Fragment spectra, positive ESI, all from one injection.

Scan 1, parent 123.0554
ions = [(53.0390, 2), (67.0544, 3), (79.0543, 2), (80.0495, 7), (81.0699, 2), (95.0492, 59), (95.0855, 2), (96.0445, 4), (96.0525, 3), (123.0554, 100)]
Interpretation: Ion formula C6H7N2O+; adduct and structure open. Eluted at 1.3 min.

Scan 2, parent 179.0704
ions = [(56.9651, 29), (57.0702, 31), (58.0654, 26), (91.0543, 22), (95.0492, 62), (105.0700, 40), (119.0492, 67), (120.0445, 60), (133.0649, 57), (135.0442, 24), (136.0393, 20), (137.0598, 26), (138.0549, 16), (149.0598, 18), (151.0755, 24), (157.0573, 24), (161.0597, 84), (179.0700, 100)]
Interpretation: C10H11O3+; most likely C10H10O3 as [M+H]+. No structure assigned. Eluted at 1.2 min.
Annotated peaks: 91.0543 C7H7+ | 95.0492 C6H7O+ | 105.0700 C8H9+ | 119.0492 C8H7O+ | 133.0649 C9H9O+ | 135.0442 C8H7O2+ | 137.0598 C8H9O2+ | 149.0598 C9H9O2+ | 151.0755 C9H11O2+ | 161.0597 C10H9O2+ | 179.0700 precursor

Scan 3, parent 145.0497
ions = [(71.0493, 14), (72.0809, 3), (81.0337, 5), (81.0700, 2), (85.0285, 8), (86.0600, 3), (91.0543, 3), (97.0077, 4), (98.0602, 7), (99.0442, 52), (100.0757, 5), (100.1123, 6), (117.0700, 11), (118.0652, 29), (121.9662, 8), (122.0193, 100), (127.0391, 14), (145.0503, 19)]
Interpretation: Ion formula C6H9O4+; adduct and structure open. Much of the strong signal is not assigned to this ion. Eluted at 1.3 min.

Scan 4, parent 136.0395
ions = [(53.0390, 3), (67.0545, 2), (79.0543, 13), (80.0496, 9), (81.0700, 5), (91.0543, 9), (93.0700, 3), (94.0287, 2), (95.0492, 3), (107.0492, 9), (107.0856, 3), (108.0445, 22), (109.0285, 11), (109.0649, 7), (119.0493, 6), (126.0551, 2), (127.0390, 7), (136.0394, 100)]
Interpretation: Ion formula C7H6NO2+; adduct and structure open. Eluted at 1.2 min.

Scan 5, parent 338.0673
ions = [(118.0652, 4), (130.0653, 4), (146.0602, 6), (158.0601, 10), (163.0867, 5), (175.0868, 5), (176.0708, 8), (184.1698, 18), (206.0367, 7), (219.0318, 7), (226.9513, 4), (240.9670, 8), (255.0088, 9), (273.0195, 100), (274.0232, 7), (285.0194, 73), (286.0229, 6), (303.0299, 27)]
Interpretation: C12H18Cl2N3O4+; most likely C12H14Cl2N2O4 as [M+NH4]+. No structure assigned. Eluted at 1.1 min.
Ranked candidates for C12H14Cl2N2O4 [M+NH4]+: 0.18 NC(=O)c1ccc(C(O)C(CO)NC(=O)C(Cl)Cl)cc1 | 0.12 O=CNc1ccc(C(O)C(CO)NC(=O)C(Cl)Cl)cc1 (in silico) | 0.70 none of these
Annotated peaks: 118.0652 C8H8N+ | 130.0653 C9H8N+ | 146.0602 C9H8NO+ | 158.0601 C10H8NO+ | 163.0867 C9H11N2O+ | 175.0868 C10H11N2O+ | 176.0708 C10H10NO2+ | 206.0367 C11H9ClNO+ | 219.0318 C11H8ClN2O+ | 255.0088 C11H9Cl2N2O+ | 273.0195 C11H11Cl2N2O2+ | 285.0194 C12H11Cl2N2O2+ | 303.0299 C12H13Cl2N2O3+

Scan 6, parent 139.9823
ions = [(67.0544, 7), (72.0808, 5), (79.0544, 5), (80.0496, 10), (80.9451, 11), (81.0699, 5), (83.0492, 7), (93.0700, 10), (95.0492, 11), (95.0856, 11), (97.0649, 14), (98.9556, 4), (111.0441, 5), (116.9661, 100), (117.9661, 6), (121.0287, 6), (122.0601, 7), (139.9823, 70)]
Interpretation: Not annotated. Eluted at 1.1 min.

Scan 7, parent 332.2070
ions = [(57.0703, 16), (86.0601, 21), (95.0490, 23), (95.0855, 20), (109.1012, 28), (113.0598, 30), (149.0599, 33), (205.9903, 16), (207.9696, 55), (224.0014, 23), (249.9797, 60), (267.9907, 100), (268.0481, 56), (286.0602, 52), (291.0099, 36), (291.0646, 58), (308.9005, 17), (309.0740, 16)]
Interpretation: Tentative composition C16H30NO6+. A better scan would help confirm this. Much of the strong signal is not assigned to this ion. Eluted at 1.2 min.

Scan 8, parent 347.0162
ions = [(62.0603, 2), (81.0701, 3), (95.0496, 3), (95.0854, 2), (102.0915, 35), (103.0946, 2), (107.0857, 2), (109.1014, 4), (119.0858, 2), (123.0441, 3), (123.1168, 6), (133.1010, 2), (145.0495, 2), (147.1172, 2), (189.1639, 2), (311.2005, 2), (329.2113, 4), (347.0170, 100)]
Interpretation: Low-mass fragments fit 133.1010 C10H13+, 123.1168 C9H15+, 123.0441 C7H7O2+, 119.0858 C9H11+, 109.1014 C8H13+, 102.0915 C5H12NO+, 95.0496 C6H7O+, 81.0701 C6H9+, 62.0603 C2H8NO+. Eluted at 1.1 min.

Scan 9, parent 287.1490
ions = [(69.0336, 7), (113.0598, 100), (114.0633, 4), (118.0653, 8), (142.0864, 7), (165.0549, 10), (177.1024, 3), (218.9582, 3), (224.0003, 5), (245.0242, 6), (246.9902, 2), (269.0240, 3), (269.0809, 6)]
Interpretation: [M+H]+ of C14H22O6; best candidate, uncertain: C=C(C)C(=O)OCCOCCOCCOC(=O)C(=C)C. A better scan would help confirm this. Eluted at 1.4 min.
Ranked candidates for C14H22O6 [M+H]+: 0.63 C=C(C)C(=O)OCCOCCOCCOC(=O)C(=C)C | 0.37 none of these
Annotated peaks: 69.0336 C4H5O+ | 113.0598 C6H9O2+

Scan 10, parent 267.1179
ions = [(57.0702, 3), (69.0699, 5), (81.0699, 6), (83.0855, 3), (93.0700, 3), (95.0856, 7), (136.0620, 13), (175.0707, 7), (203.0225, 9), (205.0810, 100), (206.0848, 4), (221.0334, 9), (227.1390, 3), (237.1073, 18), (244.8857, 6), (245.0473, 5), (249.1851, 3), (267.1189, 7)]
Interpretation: C8H16N6NaO3+; most likely C8H16N6O3 as [M+Na]+. No structure assigned. A better scan would help confirm this. Eluted at 1.4 min.
Ranked candidates for C8H16N6O3 [M+Na]+: 0.34 COCN(COC)c1nc(N)nc(NCO)n1 | 0.07 COCNc1nc(NCO)nc(NCOC)n1 | 0.04 COCNc1nc(N)nc(N(CO)COC)n1 | 0.55 none of these
Annotated peaks: 136.0620 C5H6N5+ | 205.0810 C6H10N6NaO+ | 237.1073 C7H14N6NaO2+ | 267.1189 precursor

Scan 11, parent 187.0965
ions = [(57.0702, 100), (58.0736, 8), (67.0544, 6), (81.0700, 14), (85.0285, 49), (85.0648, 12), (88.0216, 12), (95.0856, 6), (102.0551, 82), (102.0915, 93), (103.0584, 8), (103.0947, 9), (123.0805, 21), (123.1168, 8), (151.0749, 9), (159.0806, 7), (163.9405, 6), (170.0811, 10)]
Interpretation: Tentative composition C9H15O4+. Eluted at 1.3 min.
Annotated peaks: 57.0702 C4H9+ | 67.0544 C5H7+ | 81.0700 C6H9+ | 85.0285 C4H5O2+ | 85.0648 C5H9O+ | 95.0856 C7H11+ | 123.0805 C8H11O+ | 151.0749 C9H11O2+

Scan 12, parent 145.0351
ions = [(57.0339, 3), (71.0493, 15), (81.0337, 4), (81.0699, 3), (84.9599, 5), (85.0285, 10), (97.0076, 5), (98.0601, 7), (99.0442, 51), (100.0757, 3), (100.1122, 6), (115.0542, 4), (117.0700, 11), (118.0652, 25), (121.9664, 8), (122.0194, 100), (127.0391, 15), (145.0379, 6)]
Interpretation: Low-mass fragments fit 99.0442 C5H7O2+, 85.0285 C4H5O2+. Eluted at 1.2 min.

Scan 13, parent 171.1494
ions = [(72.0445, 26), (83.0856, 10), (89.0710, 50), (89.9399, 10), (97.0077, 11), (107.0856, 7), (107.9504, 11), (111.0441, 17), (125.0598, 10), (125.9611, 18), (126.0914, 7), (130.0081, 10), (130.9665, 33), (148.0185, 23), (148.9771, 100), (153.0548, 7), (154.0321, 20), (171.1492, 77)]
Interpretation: Tentative composition C9H19N2O+. Much of the strong signal is not assigned to this ion. Eluted at 1.3 min.

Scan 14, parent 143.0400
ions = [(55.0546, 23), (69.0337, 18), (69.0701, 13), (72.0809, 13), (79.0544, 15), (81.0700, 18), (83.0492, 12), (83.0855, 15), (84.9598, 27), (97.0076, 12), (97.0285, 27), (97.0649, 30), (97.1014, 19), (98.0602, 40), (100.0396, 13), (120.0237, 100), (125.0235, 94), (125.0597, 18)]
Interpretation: Low-mass fragments fit 98.0602 C5H8NO+, 97.0649 C6H9O+, 83.0492 C5H7O+, 81.0700 C6H9+, 79.0544 C6H7+, 69.0701 C5H9+, 69.0337 C4H5O+. Eluted at 1.4 min.

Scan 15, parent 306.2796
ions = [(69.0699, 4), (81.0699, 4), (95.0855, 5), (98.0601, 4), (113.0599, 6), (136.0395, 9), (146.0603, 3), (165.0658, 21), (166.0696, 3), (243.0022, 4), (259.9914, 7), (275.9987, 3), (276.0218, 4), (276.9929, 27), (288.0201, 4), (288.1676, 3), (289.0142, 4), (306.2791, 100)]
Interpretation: Tentative composition C20H36NO+. This ion alone may not settle the call. Eluted at 1.2 min.

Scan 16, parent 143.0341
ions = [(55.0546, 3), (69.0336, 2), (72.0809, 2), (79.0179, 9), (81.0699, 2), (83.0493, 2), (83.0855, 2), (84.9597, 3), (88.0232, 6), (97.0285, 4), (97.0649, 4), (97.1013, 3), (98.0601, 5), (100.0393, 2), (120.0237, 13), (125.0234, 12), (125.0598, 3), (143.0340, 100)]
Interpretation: C6H7O4+; most likely C6H6O4 as [M+H]+. No structure assigned. Eluted at 1.4 min.

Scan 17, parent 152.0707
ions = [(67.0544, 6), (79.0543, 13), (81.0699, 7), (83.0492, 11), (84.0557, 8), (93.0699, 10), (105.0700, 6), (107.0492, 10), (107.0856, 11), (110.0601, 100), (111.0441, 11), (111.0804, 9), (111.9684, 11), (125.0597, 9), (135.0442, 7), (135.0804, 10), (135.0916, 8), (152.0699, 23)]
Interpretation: C8H10NO2+; most likely C8H9NO2 as [M+H]+. No structure assigned. Eluted at 1.2 min.
Ranked candidates for C8H9NO2 [M+H]+: 0.34 Acetaminophen, CC(=O)Nc1ccc(O)cc1 | 0.14 2-Acetamidophenol, CC(=O)Nc1ccccc1O | 0.08 3-Acetamidophenol, CC(=O)Nc1cccc(O)c1 | 0.44 none of these
Annotated peaks: 67.0544 C5H7+ | 79.0543 C6H7+ | 81.0699 C6H9+ | 83.0492 C5H7O+ | 93.0699 C7H9+ | 107.0492 C7H7O+ | 110.0601 C6H8NO+ | 111.0441 C6H7O2+ | 125.0597 C7H9O2+ | 135.0442 C8H7O2+ | 152.0699 precursor

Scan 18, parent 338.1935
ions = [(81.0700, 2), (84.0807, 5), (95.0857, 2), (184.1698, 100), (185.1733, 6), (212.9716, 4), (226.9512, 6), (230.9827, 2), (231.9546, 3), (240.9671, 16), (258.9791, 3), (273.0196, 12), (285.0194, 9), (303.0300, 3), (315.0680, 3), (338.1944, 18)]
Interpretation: C16H29NNaO5+; most likely C16H29NO5 as [M+Na]+. No structure assigned. This ion alone may not settle the call. Eluted at 1.3 min.
Annotated peaks: 84.0807 C5H10N+ | 184.1698 C11H22NO+ | 338.1944 precursor

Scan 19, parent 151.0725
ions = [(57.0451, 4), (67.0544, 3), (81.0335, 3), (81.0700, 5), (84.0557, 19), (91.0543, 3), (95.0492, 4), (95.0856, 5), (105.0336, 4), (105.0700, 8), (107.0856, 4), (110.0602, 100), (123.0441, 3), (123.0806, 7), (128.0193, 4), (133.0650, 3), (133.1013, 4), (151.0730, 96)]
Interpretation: Low-mass fragments fit 110.0602 C6H8NO+, 95.0856 C7H11+, 84.0557 C3H6N3+. Eluted at 1.2 min.

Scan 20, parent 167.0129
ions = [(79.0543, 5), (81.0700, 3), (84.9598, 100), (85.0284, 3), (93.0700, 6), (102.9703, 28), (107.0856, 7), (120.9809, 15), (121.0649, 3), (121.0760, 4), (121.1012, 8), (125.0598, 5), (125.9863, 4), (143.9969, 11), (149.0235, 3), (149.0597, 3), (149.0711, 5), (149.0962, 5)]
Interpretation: Reads as inorganic or metal-containing ion. Eluted at 1.4 min.

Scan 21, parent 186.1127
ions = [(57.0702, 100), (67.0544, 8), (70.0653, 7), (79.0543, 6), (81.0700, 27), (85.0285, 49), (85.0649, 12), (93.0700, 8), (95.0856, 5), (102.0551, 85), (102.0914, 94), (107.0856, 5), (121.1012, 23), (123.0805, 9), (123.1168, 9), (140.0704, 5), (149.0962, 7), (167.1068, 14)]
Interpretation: C9H16NO3+; most likely C9H15NO3 as [M+H]+. No structure assigned. Eluted at 1.1 min.
Ranked candidates for C9H15NO3 [M+H]+: 0.07 CC(=O)CC(=O)NC(=O)CC(C)C (in silico) | 0.06 2-methyl-N-(3-oxobutanoyl)butanamide, CCC(C)C(=O)NC(=O)CC(C)=O | 0.04 N-(3-oxobutanoyl)pentanamide, CCCCC(=O)NC(=O)CC(C)=O | 0.83 none of these
Annotated peaks: 57.0702 C4H9+ | 67.0544 C5H7+ | 70.0653 C4H8N+ | 79.0543 C6H7+ | 81.0700 C6H9+ | 85.0285 C4H5O2+ | 85.0649 C5H9O+ | 93.0700 C7H9+ | 95.0856 C7H11+ | 102.0551 C4H8NO2+ | 102.0914 C5H12NO+ | 107.0856 C8H11+ | 123.0805 C8H11O+ | 140.0704 C7H10NO2+

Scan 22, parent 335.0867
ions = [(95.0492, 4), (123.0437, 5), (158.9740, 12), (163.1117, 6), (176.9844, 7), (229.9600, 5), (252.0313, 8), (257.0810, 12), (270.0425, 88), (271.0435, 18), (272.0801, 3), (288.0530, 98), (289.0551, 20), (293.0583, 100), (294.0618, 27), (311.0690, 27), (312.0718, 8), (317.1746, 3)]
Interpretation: Likely calcium adduct ion: CaC11H21NO8+. Eluted at 1.3 min.

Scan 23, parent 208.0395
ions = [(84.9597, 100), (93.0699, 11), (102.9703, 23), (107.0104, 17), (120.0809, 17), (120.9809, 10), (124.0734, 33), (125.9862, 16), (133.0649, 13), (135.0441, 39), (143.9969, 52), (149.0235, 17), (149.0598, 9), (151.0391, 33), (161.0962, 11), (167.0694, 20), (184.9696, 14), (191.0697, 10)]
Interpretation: Likely calcium adduct ion: CaC7H10N3O2+. Eluted at 1.3 min.

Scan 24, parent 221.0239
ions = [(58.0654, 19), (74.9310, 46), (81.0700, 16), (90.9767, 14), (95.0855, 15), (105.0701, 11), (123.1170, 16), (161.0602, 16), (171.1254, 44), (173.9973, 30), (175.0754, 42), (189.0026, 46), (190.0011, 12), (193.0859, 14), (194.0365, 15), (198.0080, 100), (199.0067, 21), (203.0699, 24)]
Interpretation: Likely calcium adduct ion: CaC5H12N3O2Cl+. Eluted at 1.2 min.

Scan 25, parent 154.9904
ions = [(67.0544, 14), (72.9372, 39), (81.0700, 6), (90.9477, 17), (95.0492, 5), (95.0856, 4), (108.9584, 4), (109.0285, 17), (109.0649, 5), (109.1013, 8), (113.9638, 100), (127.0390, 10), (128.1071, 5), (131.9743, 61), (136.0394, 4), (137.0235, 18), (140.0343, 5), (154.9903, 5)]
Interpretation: Likely iron adduct ion: FeC4H7N2O+. Eluted at 1.4 min.

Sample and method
Organism: Alternaria
Acquired on: Q Exactive
Study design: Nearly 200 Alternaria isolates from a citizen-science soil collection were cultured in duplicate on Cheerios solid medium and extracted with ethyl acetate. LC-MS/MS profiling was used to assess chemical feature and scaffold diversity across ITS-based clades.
Material: fungal culture extract
Method: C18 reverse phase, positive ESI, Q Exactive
Extract: ethyl acetate
Time: 3 weeks
Data set: Chemical and Genetic Fungal Diversity
Repository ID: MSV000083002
